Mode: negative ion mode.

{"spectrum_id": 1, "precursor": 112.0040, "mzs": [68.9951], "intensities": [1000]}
The ion is C4H2NO3-. A better scan would help confirm this. Much of the strong signal is not assigned to this ion. The spectrum may be mixed. Elutes at 0.1 min. Energy setting: 40.

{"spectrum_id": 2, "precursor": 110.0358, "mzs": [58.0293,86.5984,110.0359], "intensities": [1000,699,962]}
The ion is C4H4N3O-. A better scan would help confirm this. The spectrum may be mixed. Elutes at 0.1 min. Energy setting: 40.

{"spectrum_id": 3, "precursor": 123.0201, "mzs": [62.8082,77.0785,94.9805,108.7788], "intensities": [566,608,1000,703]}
The ion is C5H3N2O2-. A better scan would help confirm this. Much of the strong signal is not assigned to this ion. Elutes at 0.1 min. Energy setting: 40.

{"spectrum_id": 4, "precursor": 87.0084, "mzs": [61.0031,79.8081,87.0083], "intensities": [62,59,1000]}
Ion formula probably C3H3O3-. Another ion of the same compound would help confirm this. Elutes at 0.1 min. Energy setting: 40.

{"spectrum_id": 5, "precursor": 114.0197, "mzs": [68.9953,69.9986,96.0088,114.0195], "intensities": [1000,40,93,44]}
Likely formula C4H5NO3 ([M-H]-, ion C4H4NO3-). Much of the strong signal is not assigned to this ion. Elutes at 0.1 min. Energy setting: 40.

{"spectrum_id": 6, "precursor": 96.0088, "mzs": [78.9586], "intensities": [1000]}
Reads as inorganic or metal-containing ion. (p = 0.80). Elutes at 0.2 min. Energy setting: 40.

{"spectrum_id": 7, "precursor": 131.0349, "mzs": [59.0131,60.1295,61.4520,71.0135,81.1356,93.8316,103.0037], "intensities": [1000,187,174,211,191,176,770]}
The ion is C5H7O4-. (p = 1.00). Elutes at 0.2 min. Energy setting: 40.
Peak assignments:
  59.0131 C2H3O2- loss of C3H4O2
  71.0135 C3H3O2- loss of C2H4O2
  103.0037 C3H3O4- loss of C2H4

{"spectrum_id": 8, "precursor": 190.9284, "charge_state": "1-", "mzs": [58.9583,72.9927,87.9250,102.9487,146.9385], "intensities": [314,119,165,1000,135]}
Reads as inorganic or metal-containing ion. (p = 0.80). Elutes at 0.2 min. Energy setting: 40.

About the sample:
Organism or sample type: Canis lupus familiaris
MS platform: Thermo Q Exactive Orbitrap
Study design: Serum metabolomes of diabetic dogs were compared with breed-matched healthy control dogs to test whether they resemble human type 1 diabetes. Untargeted LC-MS was run in positive and negative ion modes.
This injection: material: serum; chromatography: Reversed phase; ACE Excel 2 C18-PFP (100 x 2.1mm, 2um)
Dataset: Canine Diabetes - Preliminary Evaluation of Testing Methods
